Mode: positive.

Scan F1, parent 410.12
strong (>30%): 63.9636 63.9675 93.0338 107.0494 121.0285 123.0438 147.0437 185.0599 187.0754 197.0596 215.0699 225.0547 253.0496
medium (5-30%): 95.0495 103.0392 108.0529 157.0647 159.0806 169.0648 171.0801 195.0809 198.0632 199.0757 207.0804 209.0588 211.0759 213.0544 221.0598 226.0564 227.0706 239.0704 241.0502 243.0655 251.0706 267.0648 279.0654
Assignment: Fragments with one fitting formula: 107.0494 C7H7O+, 103.0392 C4H7O3+, 95.0495 C6H7O+, 93.0338 C6H5O+. No confident formula. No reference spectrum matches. Retention 71 s.

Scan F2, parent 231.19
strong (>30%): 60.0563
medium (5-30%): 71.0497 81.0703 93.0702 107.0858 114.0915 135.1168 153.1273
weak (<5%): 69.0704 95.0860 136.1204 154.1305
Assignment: C11H24N3O2+; most likely C11H23N3O2 as [M+H]+. No structure assigned. The selected precursor is its M+1 isotope peak. (p = 0.71). Retention 72 s.

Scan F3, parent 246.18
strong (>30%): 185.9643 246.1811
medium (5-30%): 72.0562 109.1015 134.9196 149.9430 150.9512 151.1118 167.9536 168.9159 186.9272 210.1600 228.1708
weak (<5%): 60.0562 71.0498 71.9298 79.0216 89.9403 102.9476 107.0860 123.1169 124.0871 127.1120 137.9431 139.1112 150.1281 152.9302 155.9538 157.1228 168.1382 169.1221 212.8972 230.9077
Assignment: Fragments with one fitting formula: 157.1228 C9H17O2+, 109.1015 C8H13+. No confident formula. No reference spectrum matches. Retention 79 s.

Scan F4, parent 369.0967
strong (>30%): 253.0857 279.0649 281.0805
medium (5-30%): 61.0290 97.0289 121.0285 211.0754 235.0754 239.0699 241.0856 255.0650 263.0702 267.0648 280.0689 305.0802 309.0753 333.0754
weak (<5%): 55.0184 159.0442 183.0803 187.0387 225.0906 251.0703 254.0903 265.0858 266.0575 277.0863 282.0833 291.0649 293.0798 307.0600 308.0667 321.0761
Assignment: Fragments with one fitting formula: 97.0289 C5H5O2+, 61.0290 C2H5O2+. No confident formula. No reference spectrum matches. Retention 87 s.

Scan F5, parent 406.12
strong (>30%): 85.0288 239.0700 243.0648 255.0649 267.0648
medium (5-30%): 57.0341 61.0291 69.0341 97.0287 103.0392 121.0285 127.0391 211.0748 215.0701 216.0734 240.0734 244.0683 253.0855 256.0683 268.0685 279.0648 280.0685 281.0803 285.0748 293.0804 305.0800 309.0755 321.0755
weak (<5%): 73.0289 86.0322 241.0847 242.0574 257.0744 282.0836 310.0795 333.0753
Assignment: Ion formula probably C20H21O9+. The selected precursor is its M+1 isotope peak. (p = 0.72). Retention 87 s.

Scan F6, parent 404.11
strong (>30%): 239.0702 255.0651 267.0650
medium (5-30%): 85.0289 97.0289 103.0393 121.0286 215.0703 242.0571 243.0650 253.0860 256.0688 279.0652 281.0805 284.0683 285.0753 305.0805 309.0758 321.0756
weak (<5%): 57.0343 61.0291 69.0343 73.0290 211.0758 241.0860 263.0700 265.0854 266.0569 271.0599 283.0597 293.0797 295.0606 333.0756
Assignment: Fragments with one fitting formula: 103.0393 C4H7O3+, 97.0289 C5H5O2+, 85.0289 C4H5O2+. No confident formula. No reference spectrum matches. Retention 88 s.

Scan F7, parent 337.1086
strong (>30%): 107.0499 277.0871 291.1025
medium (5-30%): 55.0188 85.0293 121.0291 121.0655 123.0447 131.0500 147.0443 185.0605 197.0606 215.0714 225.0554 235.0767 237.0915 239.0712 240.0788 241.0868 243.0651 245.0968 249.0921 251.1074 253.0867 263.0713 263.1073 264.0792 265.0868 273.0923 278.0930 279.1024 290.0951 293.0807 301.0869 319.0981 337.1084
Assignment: Fragments with one fitting formula: 123.0447 C7H7O2+, 121.0655 C8H9O+, 107.0499 C7H7O+, 85.0293 C4H5O2+. No confident formula. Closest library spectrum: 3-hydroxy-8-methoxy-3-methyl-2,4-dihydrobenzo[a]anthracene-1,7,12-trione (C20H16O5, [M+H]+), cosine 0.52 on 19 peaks; too weak to name it. Retention 95 s.

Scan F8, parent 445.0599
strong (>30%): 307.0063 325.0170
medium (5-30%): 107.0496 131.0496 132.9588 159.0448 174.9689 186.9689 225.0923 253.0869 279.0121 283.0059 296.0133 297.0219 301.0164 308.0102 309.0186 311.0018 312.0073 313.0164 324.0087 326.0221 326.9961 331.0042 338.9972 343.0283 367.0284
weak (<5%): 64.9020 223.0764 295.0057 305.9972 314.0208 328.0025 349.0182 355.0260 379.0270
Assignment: Fragments with one fitting formula: 107.0496 C7H7O+. No confident formula. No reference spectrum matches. Retention 96 s.

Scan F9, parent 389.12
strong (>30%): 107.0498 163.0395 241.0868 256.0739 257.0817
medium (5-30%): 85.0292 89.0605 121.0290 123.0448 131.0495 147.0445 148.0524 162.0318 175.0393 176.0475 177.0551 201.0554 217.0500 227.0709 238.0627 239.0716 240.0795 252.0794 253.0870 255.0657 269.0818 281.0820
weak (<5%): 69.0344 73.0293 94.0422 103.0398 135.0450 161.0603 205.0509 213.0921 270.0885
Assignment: Fragments with one fitting formula: 123.0448 C7H7O2+, 107.0498 C7H7O+, 89.0605 C4H9O2+, 85.0292 C4H5O2+. No confident formula. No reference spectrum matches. Retention 96 s.

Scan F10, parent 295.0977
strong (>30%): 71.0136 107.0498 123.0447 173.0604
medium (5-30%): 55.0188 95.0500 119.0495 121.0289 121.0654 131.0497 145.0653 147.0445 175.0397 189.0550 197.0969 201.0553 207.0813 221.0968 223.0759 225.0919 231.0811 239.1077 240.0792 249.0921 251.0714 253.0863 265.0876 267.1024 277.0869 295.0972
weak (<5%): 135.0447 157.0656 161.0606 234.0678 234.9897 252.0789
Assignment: Fragments with one fitting formula: 123.0447 C7H7O2+, 121.0654 C8H9O+, 107.0498 C7H7O+, 95.0500 C6H7O+, 71.0136 C3H3O2+. No confident formula. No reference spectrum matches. Retention 97 s.

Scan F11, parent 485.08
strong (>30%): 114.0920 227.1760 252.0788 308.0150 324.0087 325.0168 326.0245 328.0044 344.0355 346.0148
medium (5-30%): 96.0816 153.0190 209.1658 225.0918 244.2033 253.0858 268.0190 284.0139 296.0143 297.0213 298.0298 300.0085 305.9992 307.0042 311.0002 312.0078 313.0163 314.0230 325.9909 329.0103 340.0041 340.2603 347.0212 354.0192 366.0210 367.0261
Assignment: Fragments with one fitting formula: 114.0920 C6H12NO+, 96.0816 C6H10N+. No confident formula. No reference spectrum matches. Retention 97 s.

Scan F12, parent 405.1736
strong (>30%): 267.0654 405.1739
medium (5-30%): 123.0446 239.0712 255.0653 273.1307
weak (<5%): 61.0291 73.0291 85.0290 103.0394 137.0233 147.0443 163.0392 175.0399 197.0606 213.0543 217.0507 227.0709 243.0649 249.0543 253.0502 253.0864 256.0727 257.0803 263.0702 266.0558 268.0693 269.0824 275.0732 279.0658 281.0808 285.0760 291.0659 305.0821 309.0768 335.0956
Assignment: Fragments with one fitting formula: 123.0446 C7H7O2+, 103.0394 C4H7O3+, 85.0290 C4H5O2+, 61.0291 C2H5O2+. No confident formula. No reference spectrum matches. Retention 97 s.

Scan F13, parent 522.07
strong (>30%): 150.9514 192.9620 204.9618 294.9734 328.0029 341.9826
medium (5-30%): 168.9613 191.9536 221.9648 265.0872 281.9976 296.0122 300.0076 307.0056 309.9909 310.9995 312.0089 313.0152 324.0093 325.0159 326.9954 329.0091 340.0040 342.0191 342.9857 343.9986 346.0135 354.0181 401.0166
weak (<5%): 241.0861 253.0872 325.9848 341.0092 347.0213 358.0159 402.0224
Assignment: No confident formula. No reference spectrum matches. Retention 97 s.

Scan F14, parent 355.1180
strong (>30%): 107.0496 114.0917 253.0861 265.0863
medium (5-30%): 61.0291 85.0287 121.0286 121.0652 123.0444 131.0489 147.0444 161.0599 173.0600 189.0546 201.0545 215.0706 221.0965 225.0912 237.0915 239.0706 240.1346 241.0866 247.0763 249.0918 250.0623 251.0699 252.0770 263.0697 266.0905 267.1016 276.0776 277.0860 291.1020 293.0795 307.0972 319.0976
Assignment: Fragments with one fitting formula: 123.0444 C7H7O2+, 121.0652 C8H9O+, 114.0917 C6H12NO+, 107.0496 C7H7O+, 85.0287 C4H5O2+, 61.0291 C2H5O2+. No confident formula. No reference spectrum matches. Retention 98 s.

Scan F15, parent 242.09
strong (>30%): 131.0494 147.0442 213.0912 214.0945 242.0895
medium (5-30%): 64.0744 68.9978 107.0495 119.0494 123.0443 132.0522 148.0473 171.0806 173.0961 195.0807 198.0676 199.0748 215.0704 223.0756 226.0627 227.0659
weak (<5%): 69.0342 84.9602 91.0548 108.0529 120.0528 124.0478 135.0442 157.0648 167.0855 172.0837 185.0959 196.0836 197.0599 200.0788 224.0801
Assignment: [M+H]+ of C15H12O3; best candidate, uncertain: Phenoxodiol, Oc1ccc(C2=Cc3ccc(O)cc3OC2)cc1. The selected precursor is its M+1 isotope peak. (p = 0.51). Retention 99 s.

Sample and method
Organism or sample type: Euphorbiaceae
Mass spectrometer: Q-Exactive Plus
Preparation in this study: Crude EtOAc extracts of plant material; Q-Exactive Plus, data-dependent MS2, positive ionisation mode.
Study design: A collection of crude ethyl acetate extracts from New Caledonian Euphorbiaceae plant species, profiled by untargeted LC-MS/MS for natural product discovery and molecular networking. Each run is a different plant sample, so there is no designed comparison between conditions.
Method: Q-Exactive Plus, ddMS2, positive mode
Material: plant crude extract
Setting: New Caledonia
Extract: ethyl acetate
Study: New Caledonian Euphorbiaceae part1
Repository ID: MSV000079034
